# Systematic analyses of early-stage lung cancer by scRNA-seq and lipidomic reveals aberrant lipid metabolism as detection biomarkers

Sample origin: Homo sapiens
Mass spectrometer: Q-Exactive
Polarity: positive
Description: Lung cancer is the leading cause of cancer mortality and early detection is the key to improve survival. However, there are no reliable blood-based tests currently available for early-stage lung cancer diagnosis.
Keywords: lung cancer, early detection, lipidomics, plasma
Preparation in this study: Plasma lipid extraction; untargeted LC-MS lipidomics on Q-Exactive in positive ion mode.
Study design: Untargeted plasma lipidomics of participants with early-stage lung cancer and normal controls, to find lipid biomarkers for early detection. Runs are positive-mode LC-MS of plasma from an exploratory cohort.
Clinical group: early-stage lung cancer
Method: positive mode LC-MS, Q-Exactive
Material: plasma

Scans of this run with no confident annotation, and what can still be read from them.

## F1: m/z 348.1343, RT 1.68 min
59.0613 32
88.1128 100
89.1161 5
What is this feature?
By mass alone: 88.1128 C5H14N+, 59.0613 C2H7N2+. Ranked ion formulas (unconfirmed): C20H18N3O3+, score 0.53. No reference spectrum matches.

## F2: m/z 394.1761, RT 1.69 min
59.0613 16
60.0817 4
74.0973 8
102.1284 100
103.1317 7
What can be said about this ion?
By mass alone: 102.1284 C6H16N+, 74.0973 C4H12N+, 59.0613 C2H7N2+. Ranked ion formulas (unconfirmed): C22H24N3O4+, score 0.45. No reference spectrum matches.

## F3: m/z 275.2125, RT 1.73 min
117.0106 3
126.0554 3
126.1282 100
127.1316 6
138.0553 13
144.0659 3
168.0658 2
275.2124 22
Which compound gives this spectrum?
By mass alone: 126.1282 C8H16N+. Ranked ion formulas (unconfirmed): C17H27N2O+, score 0.36. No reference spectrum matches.

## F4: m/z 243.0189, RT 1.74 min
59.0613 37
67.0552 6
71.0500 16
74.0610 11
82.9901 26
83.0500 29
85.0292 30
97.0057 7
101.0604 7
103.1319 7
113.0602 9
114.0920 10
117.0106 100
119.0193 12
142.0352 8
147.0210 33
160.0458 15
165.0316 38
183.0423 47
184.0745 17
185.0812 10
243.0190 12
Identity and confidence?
By mass alone: 85.0292 C4H5O2+, 71.0500 C4H7O+, 67.0552 C5H7+. No formula scored well. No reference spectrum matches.

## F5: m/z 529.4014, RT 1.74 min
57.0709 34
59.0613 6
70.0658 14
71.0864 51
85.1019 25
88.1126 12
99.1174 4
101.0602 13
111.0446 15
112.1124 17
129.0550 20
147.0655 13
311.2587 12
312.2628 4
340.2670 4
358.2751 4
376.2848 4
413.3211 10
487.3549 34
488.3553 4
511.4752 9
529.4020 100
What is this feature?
Likely formula C32H53N2O4 ([M]+, ion C32H53N2O4+). Class: Steroids and steroid derivatives.
Chance of each structure for C32H53N2O4 [M]+: Rocuronium, C=CC[N+]1(C2CC3C4CCC5CC(O)C(N6CCOCC6)CC5(C)C4CCC3(C)C2OC(C)=O)CCCC1, p=30%; C=CC[N+]1(C2CC3C4CCC5CC(OC(C)=O)C(N6CCOCC6)CC5(C)C4CCC3(C)C2O)CCCC1, p=26%; C=CC[N+]1(C2(N3CCOCC3)CC3(C)C(CCC4C3CCC3(C)C(OC(C)=O)CCC43)CC2O)CCCC1, p=6%; none of these, p=38%
Peak formulas, by exact mass: m/z 57.0709 C4H9+; m/z 59.0613 C2H7N2+; m/z 70.0658 C4H8N+; m/z 71.0864 C5H11+; m/z 85.1019 C6H13+; m/z 88.1126 C5H14N+; m/z 99.1174 C7H15+; m/z 101.0602 C5H9O2+; m/z 111.0446 C6H7O2+; m/z 112.1124 C7H14N+; m/z 129.0550 C6H9O3+; m/z 147.0655 C6H11O4+; m/z 311.2587 C19H35O3+; m/z 340.2670 C23H34NO+ loss of C9H19NO3; m/z 358.2751 C23H36NO2+ loss of C9H17NO2; m/z 376.2848 C23H38NO3+ loss of C9H15NO; m/z 487.3549 C29H47N2O4+ loss of C3H6; m/z 529.4020 C32H53N2O4+ (precursor)

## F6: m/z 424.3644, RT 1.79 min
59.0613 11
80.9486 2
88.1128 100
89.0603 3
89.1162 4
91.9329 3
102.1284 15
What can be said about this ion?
By mass alone: 102.1284 C6H16N+, 88.1128 C5H14N+, 59.0613 C2H7N2+. No formula scored well. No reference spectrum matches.

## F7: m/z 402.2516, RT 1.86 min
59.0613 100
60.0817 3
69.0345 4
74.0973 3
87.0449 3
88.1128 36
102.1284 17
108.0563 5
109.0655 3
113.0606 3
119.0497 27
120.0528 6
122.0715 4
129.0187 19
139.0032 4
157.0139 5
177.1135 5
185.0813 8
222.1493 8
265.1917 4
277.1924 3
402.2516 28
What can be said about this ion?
Best ion formula, uncertain: C17H40NO7S+. The call may need more than this one scan.

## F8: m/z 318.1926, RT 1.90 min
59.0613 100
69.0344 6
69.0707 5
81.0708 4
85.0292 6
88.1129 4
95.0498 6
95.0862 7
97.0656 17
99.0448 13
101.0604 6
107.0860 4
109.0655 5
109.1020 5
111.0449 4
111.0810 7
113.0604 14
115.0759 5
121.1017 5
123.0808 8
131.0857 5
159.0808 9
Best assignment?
Best ion formula, uncertain: C15H28NO6+. This scan alone may not settle the call. Some main peaks are unassigned, so the spectrum may be mixed.

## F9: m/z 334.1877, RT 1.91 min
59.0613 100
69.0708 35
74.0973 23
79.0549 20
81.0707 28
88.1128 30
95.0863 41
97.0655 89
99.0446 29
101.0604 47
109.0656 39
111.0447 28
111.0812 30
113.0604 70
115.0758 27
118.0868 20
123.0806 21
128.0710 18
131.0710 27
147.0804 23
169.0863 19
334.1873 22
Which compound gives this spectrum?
The ion is C15H28NO7+. This scan alone may not settle the call.
Peak formulas, by exact mass: m/z 69.0708 C5H9+; m/z 79.0549 C6H7+; m/z 81.0707 C6H9+; m/z 95.0863 C7H11+; m/z 97.0655 C6H9O+; m/z 99.0446 C5H7O2+; m/z 101.0604 C5H9O2+; m/z 109.0656 C7H9O+; m/z 111.0447 C6H7O2+; m/z 111.0812 C7H11O+; m/z 113.0604 C6H9O2+; m/z 115.0758 C6H11O2+; m/z 123.0806 C8H11O+; m/z 131.0710 C6H11O3+; m/z 147.0804 C10H11O+ loss of C5H17NO6; m/z 169.0863 C9H13O3+ loss of C6H15NO4; m/z 334.1873 C15H28NO7+ (precursor)

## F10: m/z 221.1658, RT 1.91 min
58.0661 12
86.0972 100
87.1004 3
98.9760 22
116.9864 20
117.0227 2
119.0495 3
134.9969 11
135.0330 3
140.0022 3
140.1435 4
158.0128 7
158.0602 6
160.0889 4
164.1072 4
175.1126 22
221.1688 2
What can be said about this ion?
Likely prilocaine, CCCNC(C)C(=O)Nc1ccccc1C (C13H20N2O, [M+H]+). Class: Carboxylic acids and derivatives.
Chance of each structure for C13H20N2O [M+H]+: prilocaine, CCCNC(C)C(=O)Nc1ccccc1C, p=83%; 2-(diethylamino)-N-(2-methylphenyl)acetamide, CCN(CC)CC(=O)Nc1ccccc1C, p=5%; none of these, p=12%
Peak formulas, by exact mass: m/z 58.0661 C3H8N+ loss of C10H13NO; m/z 86.0972 C5H12N+ (piece *C(C)NCCC); m/z 164.1072 C10H14NO+ (piece *C(C)C(=O)Nc1ccccc1C); m/z 175.1126 C12H15O+ loss of CH6N2

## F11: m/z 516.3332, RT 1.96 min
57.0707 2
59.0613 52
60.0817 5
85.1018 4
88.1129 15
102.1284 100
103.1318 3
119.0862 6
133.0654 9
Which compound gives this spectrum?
By mass alone: 119.0862 C9H11+, 102.1284 C6H16N+, 88.1129 C5H14N+, 60.0817 C3H10N+, 59.0613 C2H7N2+. No formula scored well. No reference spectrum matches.

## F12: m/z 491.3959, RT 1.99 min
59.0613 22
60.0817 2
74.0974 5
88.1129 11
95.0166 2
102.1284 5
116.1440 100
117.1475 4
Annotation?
By mass alone: 116.1440 C7H18N+, 88.1129 C5H14N+, 74.0974 C4H12N+, 59.0613 C2H7N2+. Ranked ion formulas (unconfirmed): C28H51N4O3+, score 0.15. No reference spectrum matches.

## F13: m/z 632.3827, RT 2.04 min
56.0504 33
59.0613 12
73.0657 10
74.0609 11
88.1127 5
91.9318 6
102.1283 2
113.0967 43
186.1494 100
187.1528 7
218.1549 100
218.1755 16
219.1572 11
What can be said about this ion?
By mass alone: 88.1127 C5H14N+, 74.0609 C3H8NO+, 73.0657 C4H9O+, 59.0613 C2H7N2+, 56.0504 C3H6N+. No formula scored well. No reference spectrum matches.

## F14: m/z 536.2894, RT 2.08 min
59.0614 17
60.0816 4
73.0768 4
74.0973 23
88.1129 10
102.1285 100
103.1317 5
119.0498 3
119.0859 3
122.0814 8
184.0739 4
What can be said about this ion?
By mass alone: 122.0814 C4H12NO3+, 102.1285 C6H16N+, 88.1129 C5H14N+, 74.0973 C4H12N+, 59.0614 C2H7N2+. No formula scored well. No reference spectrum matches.

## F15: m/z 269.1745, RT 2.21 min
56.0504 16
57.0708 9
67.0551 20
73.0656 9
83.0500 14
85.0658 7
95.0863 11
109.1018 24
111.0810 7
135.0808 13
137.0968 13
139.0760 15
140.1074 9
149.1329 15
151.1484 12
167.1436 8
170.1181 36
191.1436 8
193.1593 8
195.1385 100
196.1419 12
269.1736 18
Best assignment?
Likely formula C15H24O4 ([M+H]+, ion C15H25O4+).
Peak formulas, by exact mass: m/z 57.0708 C4H9+; m/z 67.0551 C5H7+; m/z 73.0656 C4H9O+ loss of C11H16O3; m/z 83.0500 C5H7O+ loss of C10H18O3; m/z 85.0658 C5H9O+ loss of C10H16O3; m/z 95.0863 C7H11+ loss of C8H14O4; m/z 109.1018 C8H13+ loss of C7H12O4; m/z 111.0810 C7H11O+ loss of C8H14O3; m/z 135.0808 C9H11O+ loss of C6H14O3; m/z 137.0968 C9H13O+ loss of C6H12O3; m/z 139.0760 C8H11O2+ loss of C7H14O2; m/z 149.1329 C11H17+ loss of C4H8O4; m/z 151.1484 C11H19+ loss of C4H6O4; m/z 167.1436 C11H19O+ loss of C4H6O3; m/z 191.1436 C13H19O+ loss of C2H6O3; m/z 193.1593 C13H21O+ loss of C2H4O3; m/z 195.1385 C12H19O2+ loss of C3H6O2; m/z 269.1736 C15H25O4+ (precursor)

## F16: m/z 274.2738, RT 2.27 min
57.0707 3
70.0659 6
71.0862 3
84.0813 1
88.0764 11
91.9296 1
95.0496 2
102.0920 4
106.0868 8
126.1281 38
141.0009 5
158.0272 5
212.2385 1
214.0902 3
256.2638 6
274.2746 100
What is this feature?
[M+H]+ of C16H35NO2; probably Lauryldiethanolamine, CCCCCCCCCCCCN(CCO)CCO or a near isomer.
Chance of each structure: Lauryldiethanolamine, CCCCCCCCCCCCN(CCO)CCO as [M+H]+, p=81%; Palmitic acid, CCCCCCCCCCCCCCCC(=O)O as [M+NH4]+, p=3%; none of these, p=16%
Peak formulas, by exact mass: m/z 57.0707 C4H9+; m/z 70.0659 C4H8N+; m/z 71.0862 C5H11+; m/z 88.0764 C4H10NO+ loss of C12H26O; m/z 102.0920 C5H12NO+ loss of C11H24O; m/z 106.0868 C4H12NO2+ loss of C12H24; m/z 126.1281 C8H16N+ loss of C8H20O2; m/z 256.2638 C16H34NO+ loss of H2O; m/z 274.2746 C16H36NO2+ (precursor)

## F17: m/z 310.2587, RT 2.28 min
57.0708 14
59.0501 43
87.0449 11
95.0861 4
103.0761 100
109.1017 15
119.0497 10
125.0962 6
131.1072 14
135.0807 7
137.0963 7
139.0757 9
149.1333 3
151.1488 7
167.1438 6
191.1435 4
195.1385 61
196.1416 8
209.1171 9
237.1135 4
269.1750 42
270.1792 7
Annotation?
By mass alone: 151.1488 C11H19+, 109.1017 C8H13+, 87.0449 C4H7O2+, 59.0501 C3H7O+, 57.0708 C4H9+. No formula scored well. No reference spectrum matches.

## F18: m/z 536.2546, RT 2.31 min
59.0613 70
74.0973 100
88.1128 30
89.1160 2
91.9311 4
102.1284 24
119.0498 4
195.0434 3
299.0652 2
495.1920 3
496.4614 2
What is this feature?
By mass alone: 102.1284 C6H16N+, 88.1128 C5H14N+, 74.0973 C4H12N+, 59.0613 C2H7N2+. No formula scored well. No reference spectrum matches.

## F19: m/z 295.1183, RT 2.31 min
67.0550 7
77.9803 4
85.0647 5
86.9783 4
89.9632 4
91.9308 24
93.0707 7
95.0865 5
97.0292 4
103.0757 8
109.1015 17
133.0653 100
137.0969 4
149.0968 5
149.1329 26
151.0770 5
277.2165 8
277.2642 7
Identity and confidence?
Best ion formula, uncertain: C15H19O6+.
Peak formulas, by exact mass: m/z 67.0550 C5H7+; m/z 85.0647 C5H9O+; m/z 93.0707 C7H9+; m/z 95.0865 C7H11+; m/z 97.0292 C5H5O2+ loss of C10H14O4; m/z 103.0757 C5H11O2+ loss of C10H8O4; m/z 109.1015 C8H13+ loss of C7H6O6; m/z 133.0653 C9H9O+ loss of C6H10O5; m/z 137.0969 C9H13O+ loss of C6H6O5; m/z 149.0968 C10H13O+ loss of C5H6O5; m/z 149.1329 C11H17+ loss of C4H2O6; m/z 151.0770 C9H11O2+ loss of C6H8O4

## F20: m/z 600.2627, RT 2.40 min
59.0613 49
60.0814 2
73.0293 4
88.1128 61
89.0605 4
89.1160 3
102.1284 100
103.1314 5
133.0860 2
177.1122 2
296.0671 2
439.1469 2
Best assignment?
By mass alone: 102.1284 C6H16N+, 88.1128 C5H14N+, 59.0613 C2H7N2+. Ranked ion formulas (unconfirmed): C23H42N3O15+, score 0.15. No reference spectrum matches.

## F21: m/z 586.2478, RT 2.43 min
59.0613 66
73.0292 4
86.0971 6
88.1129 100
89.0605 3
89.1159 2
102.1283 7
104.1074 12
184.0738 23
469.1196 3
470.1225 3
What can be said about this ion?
By mass alone: 104.1074 C5H14NO+, 102.1283 C6H16N+, 88.1129 C5H14N+, 86.0971 C5H12N+, 59.0613 C2H7N2+. No formula scored well. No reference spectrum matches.

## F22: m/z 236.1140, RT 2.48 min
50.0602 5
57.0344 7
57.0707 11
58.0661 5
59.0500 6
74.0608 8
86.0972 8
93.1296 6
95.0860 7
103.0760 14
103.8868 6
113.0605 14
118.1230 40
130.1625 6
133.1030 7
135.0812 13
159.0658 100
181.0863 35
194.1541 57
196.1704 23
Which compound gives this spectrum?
Best ion formula, uncertain: C9H18NO6+.
Peak formulas, by exact mass: m/z 57.0344 C3H5O+ loss of C6H13NO5; m/z 57.0707 C4H9+ loss of C5H9NO6; m/z 59.0500 C3H7O+ loss of C6H11NO5; m/z 95.0860 C7H11+ loss of C2H7NO6; m/z 103.0760 C5H11O2+ loss of C4H7NO4; m/z 113.0605 C6H9O2+ loss of C3H9NO4; m/z 159.0658 C7H11O4+ loss of C2H7NO2
